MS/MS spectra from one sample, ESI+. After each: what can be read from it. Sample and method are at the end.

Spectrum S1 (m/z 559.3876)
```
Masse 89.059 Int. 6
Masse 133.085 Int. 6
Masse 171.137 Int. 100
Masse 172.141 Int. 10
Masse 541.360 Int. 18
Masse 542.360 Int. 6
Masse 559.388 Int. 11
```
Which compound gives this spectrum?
Small ions: 171.137 C10H19O2+, 89.059 C4H9O2+. Ranked ion formulas (unconfirmed): C36H51N2O3+ 0.47. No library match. Retention time: 5.0 min.

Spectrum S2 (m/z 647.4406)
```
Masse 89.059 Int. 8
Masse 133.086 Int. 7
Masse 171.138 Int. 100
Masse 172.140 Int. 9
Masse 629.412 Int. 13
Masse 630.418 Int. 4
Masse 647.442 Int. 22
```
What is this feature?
Small ions: 171.138 C10H19O2+, 133.086 C6H13O3+, 89.059 C4H9O2+. Ranked ion formulas (unconfirmed): C40H59N2O5+ 0.16. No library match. Retention time: 5.0 min.

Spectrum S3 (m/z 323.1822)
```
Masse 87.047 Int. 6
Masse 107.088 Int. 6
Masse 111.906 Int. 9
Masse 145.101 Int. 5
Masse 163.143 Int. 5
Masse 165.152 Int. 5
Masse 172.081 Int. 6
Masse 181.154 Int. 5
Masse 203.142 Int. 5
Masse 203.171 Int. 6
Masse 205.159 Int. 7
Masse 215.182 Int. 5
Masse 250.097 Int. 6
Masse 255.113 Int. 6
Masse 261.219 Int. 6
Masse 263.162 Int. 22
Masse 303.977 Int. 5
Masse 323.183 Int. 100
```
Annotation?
Ion formula probably C16H28NaO5+. Retention time: 5.2 min.

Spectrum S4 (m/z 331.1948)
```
Masse 93.068 Int. 10
Masse 107.086 Int. 44 <C8H11+>
Masse 117.983 Int. 5
Masse 121.099 Int. 11
Masse 122.104 Int. 5
Masse 143.081 Int. 5
Masse 148.036 Int. 7
Masse 148.054 Int. 6
Masse 149.109 Int. 9
Masse 149.132 Int. 100 <C11H17+>
Masse 150.141 Int. 7
Masse 227.179 Int. 5 <C17H23+>
Masse 227.210 Int. 7
Masse 269.167 Int. 5
Masse 270.094 Int. 6
Masse 289.222 Int. 10
Masse 312.202 Int. 5
Masse 327.121 Int. 5
```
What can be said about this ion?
Ion formula probably C17H31O4S+. This scan alone may not settle the call. Estimated probability 0.61. Retention time: 5.2 min.

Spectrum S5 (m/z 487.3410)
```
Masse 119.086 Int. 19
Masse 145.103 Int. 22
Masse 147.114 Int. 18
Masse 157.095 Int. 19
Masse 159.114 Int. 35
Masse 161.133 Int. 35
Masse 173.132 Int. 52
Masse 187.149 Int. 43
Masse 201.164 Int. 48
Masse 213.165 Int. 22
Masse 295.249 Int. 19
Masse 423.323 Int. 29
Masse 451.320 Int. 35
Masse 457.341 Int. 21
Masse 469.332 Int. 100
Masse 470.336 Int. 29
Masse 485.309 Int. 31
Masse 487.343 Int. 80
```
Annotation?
Precursor loses 2 H2O to 451.320, CH2O2 + H2O to 423.323. Small ions: 173.132 C13H17+. No formula scored well. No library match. Retention time: 5.2 min.

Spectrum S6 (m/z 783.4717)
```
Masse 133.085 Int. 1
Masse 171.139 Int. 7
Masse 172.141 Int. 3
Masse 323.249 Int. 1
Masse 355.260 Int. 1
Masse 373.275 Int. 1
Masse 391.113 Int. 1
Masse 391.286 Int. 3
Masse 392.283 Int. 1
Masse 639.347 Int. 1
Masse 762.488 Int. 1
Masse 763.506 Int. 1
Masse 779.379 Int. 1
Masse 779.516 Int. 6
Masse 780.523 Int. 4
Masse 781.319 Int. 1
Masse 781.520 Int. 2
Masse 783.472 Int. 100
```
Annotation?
Ion formula probably C36H72NaO16+. This ion alone may not settle the call. Retention time: 5.1 min.

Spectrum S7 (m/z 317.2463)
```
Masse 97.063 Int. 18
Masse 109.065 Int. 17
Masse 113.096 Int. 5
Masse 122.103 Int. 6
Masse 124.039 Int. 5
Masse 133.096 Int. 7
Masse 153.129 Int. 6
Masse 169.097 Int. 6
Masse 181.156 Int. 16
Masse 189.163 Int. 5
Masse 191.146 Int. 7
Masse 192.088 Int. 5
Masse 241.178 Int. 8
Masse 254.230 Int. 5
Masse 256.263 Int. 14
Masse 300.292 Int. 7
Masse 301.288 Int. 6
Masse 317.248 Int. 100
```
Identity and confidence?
Small ions: 113.096 C7H13O+, 109.065 C7H9O+. No formula scored well. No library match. Retention time: 5.2 min.

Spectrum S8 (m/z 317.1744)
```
Masse 81.071 Int. 8
Masse 110.106 Int. 6
Masse 133.065 Int. 12 <C9H9O+>
Masse 134.069 Int. 12
Masse 151.076 Int. 4
Masse 162.065 Int. 4
Masse 163.148 Int. 10 <C12H19+>
Masse 179.069 Int. 44 <C10H11O3+>
Masse 179.138 Int. 6
Masse 181.157 Int. 4 <C12H21O+>
Masse 212.036 Int. 4
Masse 219.102 Int. 5
Masse 231.110 Int. 4
Masse 256.260 Int. 8
Masse 275.002 Int. 9
Masse 299.167 Int. 4
Masse 299.238 Int. 4
Masse 317.174 Int. 100 <C19H25O4+ (precursor)>
```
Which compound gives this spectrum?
Ion formula probably C19H25O4+. Estimated probability 0.88. Retention time: 5.0 min.

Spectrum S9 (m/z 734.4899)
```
Masse 89.059 Int. 6 <C4H9O2+>
Masse 133.086 Int. 7 <C6H13O3+>
Masse 171.138 Int. 89 <C10H19O2+>
Masse 172.141 Int. 7
Masse 177.110 Int. 4
Masse 717.459 Int. 11 <C34H69O15+>
Masse 718.466 Int. 5
Masse 734.490 Int. 100 <C34H72NO15+ (precursor)>
```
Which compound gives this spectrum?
Likely CCCCCCCC(=O)OCCOCCOCCOCCOCCOCCOCCOCCOCCOCCOCCOCCOCCO (C34H68O15, [M+NH4]+). Class: Fatty Acyls. Estimated probability 0.74. Retention time: 5.1 min.
Structure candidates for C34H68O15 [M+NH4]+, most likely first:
- CCCCCCCC(=O)OCCOCCOCCOCCOCCOCCOCCOCCOCCOCCOCCOCCOCCO 74%
- CCCCC(CC)C(=O)OCCOCCOCCOCCOCCOCCOCCOCCOCCOCCOCCOCCOCCO 4%
- not listed 22%

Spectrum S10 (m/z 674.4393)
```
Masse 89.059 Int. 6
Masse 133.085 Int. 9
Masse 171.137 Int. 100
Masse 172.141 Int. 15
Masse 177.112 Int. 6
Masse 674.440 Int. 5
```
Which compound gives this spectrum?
Small ions: 171.137 C10H19O2+, 133.085 C6H13O3+, 89.059 C4H9O2+. No formula scored well. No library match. Retention time: 5.0 min.

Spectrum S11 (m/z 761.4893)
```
Masse 89.059 Int. 11 <C4H9O2+>
Masse 133.086 Int. 13 <C6H13O3+>
Masse 134.092 Int. 3
Masse 145.025 Int. 3
Masse 171.137 Int. 100 <C10H19O2+>
Masse 172.140 Int. 12
Masse 177.055 Int. 29 <C10H9O3+>
Masse 177.112 Int. 6 <C8H17O4+>
Masse 221.136 Int. 3
Masse 245.081 Int. 5 <C14H13O4+>
Masse 253.081 Int. 4
Masse 285.112 Int. 22
Masse 303.226 Int. 3
Masse 369.132 Int. 74 <C21H21O6+>
Masse 370.132 Int. 10
Masse 391.113 Int. 12
Masse 392.116 Int. 4
Masse 761.490 Int. 20 <C36H73O16+ (precursor)>
```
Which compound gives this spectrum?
Ion formula probably C36H73O16+. Estimated probability 0.51. Retention time: 5.1 min.

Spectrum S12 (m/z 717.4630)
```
Masse 89.059 Int. 5 <C4H9O2+>
Masse 133.085 Int. 8 <C6H13O3+>
Masse 171.138 Int. 100 <C10H19O2+>
Masse 172.141 Int. 10
Masse 177.110 Int. 4
Masse 303.217 Int. 4
Masse 717.463 Int. 15 <C34H69O15+ (precursor)>
```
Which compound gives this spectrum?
Likely CCCCCCCC(=O)OCCOCCOCCOCCOCCOCCOCCOCCOCCOCCOCCOCCOCCO (C34H68O15, [M+H]+). Class: Fatty Acyls. Estimated probability 0.75. Retention time: 5.1 min.
Structure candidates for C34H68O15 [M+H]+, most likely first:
- CCCCCCCC(=O)OCCOCCOCCOCCOCCOCCOCCOCCOCCOCCOCCOCCOCCO 75%
- not listed 25%

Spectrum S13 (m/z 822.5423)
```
Masse 89.058 Int. 3
Masse 133.085 Int. 7 <C6H13O3+>
Masse 171.138 Int. 100 <C10H19O2+>
Masse 172.141 Int. 9
Masse 177.115 Int. 4
Masse 805.525 Int. 4
Masse 822.543 Int. 65 <C38H80NO17+ (precursor)>
```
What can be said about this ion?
Ion formula probably C38H80NO17+. This ion alone may not settle the call. Estimated probability 0.53. Retention time: 5.1 min.

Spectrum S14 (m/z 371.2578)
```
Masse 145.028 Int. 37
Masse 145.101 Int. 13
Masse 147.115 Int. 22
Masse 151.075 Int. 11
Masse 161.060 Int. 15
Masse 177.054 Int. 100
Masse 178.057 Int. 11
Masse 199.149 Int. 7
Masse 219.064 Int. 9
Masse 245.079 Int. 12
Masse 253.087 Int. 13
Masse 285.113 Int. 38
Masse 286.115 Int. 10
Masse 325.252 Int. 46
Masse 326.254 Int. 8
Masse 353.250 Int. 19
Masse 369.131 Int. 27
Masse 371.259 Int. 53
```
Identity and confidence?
Precursor loses CH2O2 to 325.252. No formula scored well. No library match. Retention time: 5.2 min.

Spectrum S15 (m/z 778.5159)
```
Masse 89.060 Int. 5 <C4H9O2+>
Masse 133.086 Int. 15 <C6H13O3+>
Masse 171.137 Int. 100 <C10H19O2+>
Masse 172.140 Int. 8
Masse 177.113 Int. 3
Masse 355.267 Int. 3
Masse 373.274 Int. 4
Masse 391.286 Int. 7
Masse 761.491 Int. 8
Masse 778.515 Int. 75 <C36H76NO16+ (precursor)>
```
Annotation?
Likely CCCCCCCC(=O)OCCOCCOCCOCCOCCOCCOCCOCCOCCOCCOCCOCCOCCOCCO (C36H72O16, [M+NH4]+). Class: Fatty Acyls. Estimated probability 0.71. Retention time: 5.1 min.
Structure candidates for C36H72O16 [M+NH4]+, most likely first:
- CCCCCCCC(=O)OCCOCCOCCOCCOCCOCCOCCOCCOCCOCCOCCOCCOCCOCCO 71%
- CCCCC(CC)C(=O)OCCOCCOCCOCCOCCOCCOCCOCCOCCOCCOCCOCCOCCOCCO 4%
- not listed 25%

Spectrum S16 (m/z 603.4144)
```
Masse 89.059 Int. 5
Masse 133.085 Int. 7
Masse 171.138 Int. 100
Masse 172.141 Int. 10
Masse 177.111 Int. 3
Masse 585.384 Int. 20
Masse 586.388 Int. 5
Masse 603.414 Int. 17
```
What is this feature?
Small ions: 171.138 C10H19O2+. Ranked ion formulas (unconfirmed): C38H55N2O4+ 0.73. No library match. Retention time: 5.0 min.

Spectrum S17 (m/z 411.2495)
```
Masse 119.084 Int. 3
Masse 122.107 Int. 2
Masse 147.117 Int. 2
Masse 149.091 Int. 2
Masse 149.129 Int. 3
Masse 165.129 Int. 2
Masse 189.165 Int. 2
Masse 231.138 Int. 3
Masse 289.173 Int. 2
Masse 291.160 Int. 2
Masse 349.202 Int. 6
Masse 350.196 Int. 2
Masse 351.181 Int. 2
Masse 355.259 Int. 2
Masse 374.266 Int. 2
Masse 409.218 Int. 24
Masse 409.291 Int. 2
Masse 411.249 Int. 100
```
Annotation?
Ion formula probably C24H36NaO4+. This scan alone may not settle the call. Retention time: 5.2 min.

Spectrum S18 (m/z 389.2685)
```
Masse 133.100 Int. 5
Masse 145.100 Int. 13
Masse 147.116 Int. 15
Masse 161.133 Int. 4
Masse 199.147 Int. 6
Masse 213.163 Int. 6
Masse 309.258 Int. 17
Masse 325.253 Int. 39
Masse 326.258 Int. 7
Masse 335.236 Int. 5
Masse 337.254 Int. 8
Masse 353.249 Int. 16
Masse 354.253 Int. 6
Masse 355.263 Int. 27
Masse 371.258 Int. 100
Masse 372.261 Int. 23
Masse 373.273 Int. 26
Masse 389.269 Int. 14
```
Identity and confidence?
Ion formula C24H37O4+; adduct and structure open. Retention time: 5.1 min.

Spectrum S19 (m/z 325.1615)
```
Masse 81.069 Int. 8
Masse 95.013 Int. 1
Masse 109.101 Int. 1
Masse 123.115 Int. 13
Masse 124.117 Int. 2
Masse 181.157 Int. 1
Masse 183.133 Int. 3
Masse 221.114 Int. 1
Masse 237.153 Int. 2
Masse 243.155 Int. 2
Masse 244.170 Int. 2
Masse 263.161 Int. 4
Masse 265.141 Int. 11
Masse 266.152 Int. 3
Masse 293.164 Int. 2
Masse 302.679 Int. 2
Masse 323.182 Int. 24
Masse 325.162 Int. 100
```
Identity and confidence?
Ion formula probably C15H26NaO6+. This scan alone may not settle the call. Retention time: 5.0 min.

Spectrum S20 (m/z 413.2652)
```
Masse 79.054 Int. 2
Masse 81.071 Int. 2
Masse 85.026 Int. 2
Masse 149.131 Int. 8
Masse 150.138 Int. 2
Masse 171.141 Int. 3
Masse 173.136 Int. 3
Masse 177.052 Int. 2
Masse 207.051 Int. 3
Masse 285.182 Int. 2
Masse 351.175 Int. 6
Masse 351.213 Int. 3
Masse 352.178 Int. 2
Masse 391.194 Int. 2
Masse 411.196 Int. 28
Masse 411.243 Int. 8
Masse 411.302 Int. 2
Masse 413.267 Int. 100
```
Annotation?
Ion formula probably C24H38NaO4+. This scan alone may not settle the call. Retention time: 5.1 min.

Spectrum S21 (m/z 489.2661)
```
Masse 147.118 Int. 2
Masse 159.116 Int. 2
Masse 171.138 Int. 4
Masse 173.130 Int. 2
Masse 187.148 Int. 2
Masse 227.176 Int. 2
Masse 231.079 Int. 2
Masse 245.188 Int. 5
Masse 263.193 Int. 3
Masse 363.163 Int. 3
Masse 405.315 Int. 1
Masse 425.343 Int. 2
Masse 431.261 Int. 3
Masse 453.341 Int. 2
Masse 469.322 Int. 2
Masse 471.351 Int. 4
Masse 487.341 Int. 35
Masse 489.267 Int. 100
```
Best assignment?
Ion formula probably C22H42NaO10+. This scan alone may not settle the call. Retention time: 5.0 min.

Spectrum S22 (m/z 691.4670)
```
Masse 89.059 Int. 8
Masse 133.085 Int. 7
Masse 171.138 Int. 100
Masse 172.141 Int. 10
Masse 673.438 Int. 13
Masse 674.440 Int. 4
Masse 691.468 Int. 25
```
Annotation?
Tentatively CCCCCCCC(=O)OCCOCCOCCOCCOCCOCCOCCOCCOCCOCCOCCOCCO (C32H64O14, [M+NH4]+). The selected precursor is its M+1 isotope peak. Estimated probability 0.57. Retention time: 5.1 min.

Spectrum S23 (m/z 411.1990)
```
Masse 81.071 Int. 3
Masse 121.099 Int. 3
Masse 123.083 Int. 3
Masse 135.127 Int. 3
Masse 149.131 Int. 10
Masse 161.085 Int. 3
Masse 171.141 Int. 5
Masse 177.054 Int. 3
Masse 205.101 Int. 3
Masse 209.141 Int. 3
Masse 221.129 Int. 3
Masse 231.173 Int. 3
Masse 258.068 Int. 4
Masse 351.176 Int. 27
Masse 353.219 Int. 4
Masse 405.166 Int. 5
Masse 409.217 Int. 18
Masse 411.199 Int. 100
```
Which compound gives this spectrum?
Ion formula probably C19H32NaO8+. Retention time: 5.1 min.

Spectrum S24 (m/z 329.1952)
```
Masse 79.054 Int. 3
Masse 93.069 Int. 8 <C7H9+>
Masse 107.086 Int. 20 <C8H11+>
Masse 121.101 Int. 5 <C9H13+>
Masse 149.132 Int. 100 <C11H17+>
Masse 150.135 Int. 17
Masse 329.194 Int. 3 <C17H29O6+ (precursor)>
```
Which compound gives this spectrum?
C17H29O6+; most likely C17H28O6 as [M+H]+. No structure assigned. Class: Carboxylic acids and derivatives. Estimated probability 0.89. Retention time: 5.3 min.

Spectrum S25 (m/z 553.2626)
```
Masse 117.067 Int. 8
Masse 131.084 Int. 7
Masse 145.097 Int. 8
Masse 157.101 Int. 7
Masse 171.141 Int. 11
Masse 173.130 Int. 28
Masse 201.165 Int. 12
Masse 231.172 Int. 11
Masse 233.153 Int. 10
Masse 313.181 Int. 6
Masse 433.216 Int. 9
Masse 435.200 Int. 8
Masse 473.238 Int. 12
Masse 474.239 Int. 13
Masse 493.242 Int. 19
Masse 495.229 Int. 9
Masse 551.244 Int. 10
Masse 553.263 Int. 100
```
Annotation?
Small ions: 157.101 C12H13+, 145.097 C6H13N2O2+. No formula scored well. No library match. Retention time: 5.1 min.

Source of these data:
Organism or sample type: Homo sapiens
Instrument: maXis
Study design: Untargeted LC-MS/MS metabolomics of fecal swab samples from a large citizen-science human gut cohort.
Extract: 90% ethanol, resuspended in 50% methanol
Clinical group: unhealthy (not otherwise specified)
Material: feces
Data set: AmericanGut3K dataset
Tags: Fecal
